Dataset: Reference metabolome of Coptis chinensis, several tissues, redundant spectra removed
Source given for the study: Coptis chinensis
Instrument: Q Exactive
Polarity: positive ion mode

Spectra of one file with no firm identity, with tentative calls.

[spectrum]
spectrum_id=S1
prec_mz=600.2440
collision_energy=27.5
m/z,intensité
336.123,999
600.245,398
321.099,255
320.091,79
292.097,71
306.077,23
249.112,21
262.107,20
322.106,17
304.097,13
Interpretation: Ranked ion formulas (unconfirmed): C31H38NO11+, score 0.73. If C31H38NO11+: assigned ions: 336.123 C20H18NO4+, 320.091 C19H14NO4+, 292.097 C18H14NO3+.

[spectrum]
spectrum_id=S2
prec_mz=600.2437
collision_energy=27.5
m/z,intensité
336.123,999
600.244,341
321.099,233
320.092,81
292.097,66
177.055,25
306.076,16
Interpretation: Ranked ion formulas (unconfirmed): C31H38NO11+, score 0.72. If C31H38NO11+: assigned ions: 336.123 C20H18NO4+, 320.092 C19H14NO4+, 292.097 C18H14NO3+.

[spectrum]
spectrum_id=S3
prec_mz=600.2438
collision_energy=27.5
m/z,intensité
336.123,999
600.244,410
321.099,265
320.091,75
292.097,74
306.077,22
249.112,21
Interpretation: Ranked ion formulas (unconfirmed): C31H38NO11+, score 0.65. If C31H38NO11+: fragment formulas: 336.123 C20H18NO4+, 320.091 C19H14NO4+, 292.097 C18H14NO3+.

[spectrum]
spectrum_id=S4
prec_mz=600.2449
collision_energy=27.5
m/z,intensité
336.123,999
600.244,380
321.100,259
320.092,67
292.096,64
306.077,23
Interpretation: Ranked ion formulas (unconfirmed): C31H38NO11+, score 0.26.

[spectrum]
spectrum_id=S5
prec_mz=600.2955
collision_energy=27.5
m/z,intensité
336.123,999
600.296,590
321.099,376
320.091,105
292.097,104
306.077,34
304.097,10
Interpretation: Ranked ion formulas (unconfirmed): C36H42NO7+, score 0.52. The first would be C36H41NO7 as [M+H]+. If C36H42NO7+: main product ions: 336.123 C20H18NO4+, 320.091 C19H14NO4+, 292.097 C18H14NO3+.

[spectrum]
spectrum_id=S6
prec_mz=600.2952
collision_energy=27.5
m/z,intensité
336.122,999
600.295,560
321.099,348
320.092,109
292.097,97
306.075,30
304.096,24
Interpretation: Ranked ion formulas (unconfirmed): C36H42NO7+, score 0.52. The first would be C36H41NO7 as [M+H]+. If C36H42NO7+: peaks explained: 336.122 C20H18NO4+, 320.092 C19H14NO4+, 292.097 C18H14NO3+.

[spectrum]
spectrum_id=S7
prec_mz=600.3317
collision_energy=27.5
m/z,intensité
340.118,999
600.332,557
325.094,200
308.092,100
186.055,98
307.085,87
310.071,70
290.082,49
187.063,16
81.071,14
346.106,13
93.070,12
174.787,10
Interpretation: Ranked ion formulas (unconfirmed): C37H46NO6+, score 0.57. If C37H46NO6+: fragments: 340.118 C19H18NO5+, 310.071 C17H12NO5+, 308.092 C18H14NO4+, 290.082 C18H12NO3+, 186.055 C11H8NO2+.

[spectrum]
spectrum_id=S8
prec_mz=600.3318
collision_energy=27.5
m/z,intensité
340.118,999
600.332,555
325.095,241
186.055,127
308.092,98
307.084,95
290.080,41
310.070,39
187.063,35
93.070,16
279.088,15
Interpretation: Ranked ion formulas (unconfirmed): C37H46NO6+, score 0.57. If C37H46NO6+: peaks explained: 340.118 C19H18NO5+, 308.092 C18H14NO4+, 290.080 C18H12NO3+, 186.055 C11H8NO2+.

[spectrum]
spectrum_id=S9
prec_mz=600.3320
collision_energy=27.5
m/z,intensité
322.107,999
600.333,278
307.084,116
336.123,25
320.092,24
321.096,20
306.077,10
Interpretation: Ranked ion formulas (unconfirmed): C37H46NO6+, score 0.58. The first would be C37H45NO6 as [M+H]+.

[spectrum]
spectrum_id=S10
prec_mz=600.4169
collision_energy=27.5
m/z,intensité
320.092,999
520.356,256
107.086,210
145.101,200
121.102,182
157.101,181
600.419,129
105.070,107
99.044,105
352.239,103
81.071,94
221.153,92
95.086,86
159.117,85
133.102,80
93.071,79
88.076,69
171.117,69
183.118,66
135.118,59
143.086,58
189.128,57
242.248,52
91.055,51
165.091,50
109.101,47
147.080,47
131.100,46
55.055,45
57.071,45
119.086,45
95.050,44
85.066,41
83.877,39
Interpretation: Fragments with one fitting formula: 171.117 C13H15+, 159.117 C12H15+, 157.101 C12H13+, 145.101 C11H13+, 133.102 C10H13+, 121.102 C9H13+, 107.086 C8H11+, 105.070 C8H9+, 99.044 C5H7O2+, 95.086 C7H11+, 91.055 C7H7+, 88.076 C4H10NO+, 81.071 C6H9+. Ranked ion formulas (unconfirmed): C36H59NO4P+, score 0.19.

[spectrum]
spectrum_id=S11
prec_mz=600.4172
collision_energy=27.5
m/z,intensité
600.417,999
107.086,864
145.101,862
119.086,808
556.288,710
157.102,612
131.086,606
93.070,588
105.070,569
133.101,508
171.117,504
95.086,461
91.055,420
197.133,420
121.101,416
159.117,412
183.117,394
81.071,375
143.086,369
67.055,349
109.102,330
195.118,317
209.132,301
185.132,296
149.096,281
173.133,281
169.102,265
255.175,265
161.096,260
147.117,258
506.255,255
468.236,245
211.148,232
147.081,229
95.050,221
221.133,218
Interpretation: Fragments with one fitting formula: 173.133 C13H17+, 171.117 C13H15+, 169.102 C13H13+, 159.117 C12H15+, 157.102 C12H13+, 149.096 C10H13O+, 147.117 C11H15+, 145.101 C11H13+, 143.086 C11H11+, 133.101 C10H13+, 131.086 C10H11+, 121.101 C9H13+, 119.086 C9H11+, 109.102 C8H13+, 107.086 C8H11+, 105.070 C8H9+, 95.086 C7H11+, 95.050 C6H7O+, 93.070 C7H9+, 91.055 C7H7+. Often a marker: 91.055 (benzyl or tropylium); isomers are possible. Ranked ion formulas (unconfirmed): C36H59NO4P+, score 0.10.

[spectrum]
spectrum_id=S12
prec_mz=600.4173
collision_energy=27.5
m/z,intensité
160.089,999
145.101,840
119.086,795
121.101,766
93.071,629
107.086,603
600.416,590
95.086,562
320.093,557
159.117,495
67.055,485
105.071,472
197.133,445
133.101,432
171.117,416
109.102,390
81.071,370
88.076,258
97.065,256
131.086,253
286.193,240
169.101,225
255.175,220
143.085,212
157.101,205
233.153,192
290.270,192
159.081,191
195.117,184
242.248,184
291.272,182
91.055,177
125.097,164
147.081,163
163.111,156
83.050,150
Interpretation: Fragments with one fitting formula: 171.117 C13H15+, 169.101 C13H13+, 159.117 C12H15+, 157.101 C12H13+, 145.101 C11H13+, 143.085 C11H11+, 133.101 C10H13+, 131.086 C10H11+, 125.097 C8H13O+, 121.101 C9H13+, 119.086 C9H11+, 109.102 C8H13+, 107.086 C8H11+, 97.065 C6H9O+, 95.086 C7H11+, 93.071 C7H9+, 91.055 C7H7+, 88.076 C4H10NO+, 83.050 C5H7O+. Often a marker: 91.055 (benzyl or tropylium); isomers are possible. Ranked ion formulas (unconfirmed): C36H59NO4P+, score 0.13.

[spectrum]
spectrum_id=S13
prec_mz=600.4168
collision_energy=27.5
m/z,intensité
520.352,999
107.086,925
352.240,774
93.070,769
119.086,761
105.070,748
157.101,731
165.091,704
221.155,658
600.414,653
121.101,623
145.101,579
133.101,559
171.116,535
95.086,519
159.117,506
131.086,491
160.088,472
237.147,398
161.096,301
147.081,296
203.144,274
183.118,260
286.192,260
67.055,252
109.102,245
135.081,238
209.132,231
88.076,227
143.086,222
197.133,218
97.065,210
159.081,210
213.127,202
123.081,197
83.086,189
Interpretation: Fragments with one fitting formula: 171.116 C13H15+, 159.117 C12H15+, 157.101 C12H13+, 145.101 C11H13+, 143.086 C11H11+, 135.081 C9H11O+, 133.101 C10H13+, 131.086 C10H11+, 123.081 C8H11O+, 121.101 C9H13+, 119.086 C9H11+, 109.102 C8H13+, 107.086 C8H11+, 105.070 C8H9+, 97.065 C6H9O+, 95.086 C7H11+, 93.070 C7H9+, 88.076 C4H10NO+, 83.086 C6H11+, 67.055 C5H7+.

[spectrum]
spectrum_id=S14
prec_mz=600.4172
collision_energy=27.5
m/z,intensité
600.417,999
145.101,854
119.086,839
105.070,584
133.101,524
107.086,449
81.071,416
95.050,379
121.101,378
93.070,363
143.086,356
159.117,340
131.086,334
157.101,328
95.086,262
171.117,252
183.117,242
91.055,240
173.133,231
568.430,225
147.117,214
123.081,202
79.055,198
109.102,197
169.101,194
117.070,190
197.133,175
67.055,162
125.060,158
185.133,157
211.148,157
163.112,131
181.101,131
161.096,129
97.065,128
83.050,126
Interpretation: Fragments with one fitting formula: 173.133 C13H17+, 171.117 C13H15+, 169.101 C13H13+, 163.112 C11H15O+, 159.117 C12H15+, 157.101 C12H13+, 147.117 C11H15+, 145.101 C11H13+, 143.086 C11H11+, 133.101 C10H13+, 131.086 C10H11+, 125.060 C7H9O2+, 123.081 C8H11O+, 121.101 C9H13+, 119.086 C9H11+, 117.070 C9H9+, 109.102 C8H13+, 107.086 C8H11+, 105.070 C8H9+, 97.065 C6H9O+, 95.086 C7H11+, 95.050 C6H7O+, 93.070 C7H9+, 91.055 C7H7+, 83.050 C5H7O+, 79.055 C6H7+, 67.055 C5H7+. Often a marker: 91.055 (benzyl or tropylium); isomers are possible. Ranked ion formulas (unconfirmed): C36H59NO4P+, score 0.17.

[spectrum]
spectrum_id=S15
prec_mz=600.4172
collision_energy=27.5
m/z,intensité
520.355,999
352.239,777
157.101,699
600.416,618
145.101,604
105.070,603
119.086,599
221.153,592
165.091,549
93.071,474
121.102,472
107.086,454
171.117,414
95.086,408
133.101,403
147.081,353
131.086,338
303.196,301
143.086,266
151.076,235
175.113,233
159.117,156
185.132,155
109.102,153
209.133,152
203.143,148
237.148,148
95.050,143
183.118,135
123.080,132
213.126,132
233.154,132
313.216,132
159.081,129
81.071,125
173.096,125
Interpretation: Fragments with one fitting formula: 171.117 C13H15+, 159.117 C12H15+, 157.101 C12H13+, 151.076 C9H11O2+, 145.101 C11H13+, 143.086 C11H11+, 133.101 C10H13+, 131.086 C10H11+, 123.080 C8H11O+, 121.102 C9H13+, 119.086 C9H11+, 109.102 C8H13+, 107.086 C8H11+, 105.070 C8H9+, 95.086 C7H11+, 95.050 C6H7O+, 93.071 C7H9+, 81.071 C6H9+. Ranked ion formulas (unconfirmed): C36H59NO4P+, score 0.22.

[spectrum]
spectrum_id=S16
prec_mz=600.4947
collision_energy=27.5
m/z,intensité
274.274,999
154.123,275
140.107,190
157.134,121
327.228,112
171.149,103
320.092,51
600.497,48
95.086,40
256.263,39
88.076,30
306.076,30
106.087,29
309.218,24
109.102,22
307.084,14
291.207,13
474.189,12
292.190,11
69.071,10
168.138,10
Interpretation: Fragments with one fitting formula: 157.134 C8H17N2O+, 154.123 C9H16NO+, 140.107 C8H14NO+. Ranked ion formulas (unconfirmed): C33H66N3O6+, score 0.10.
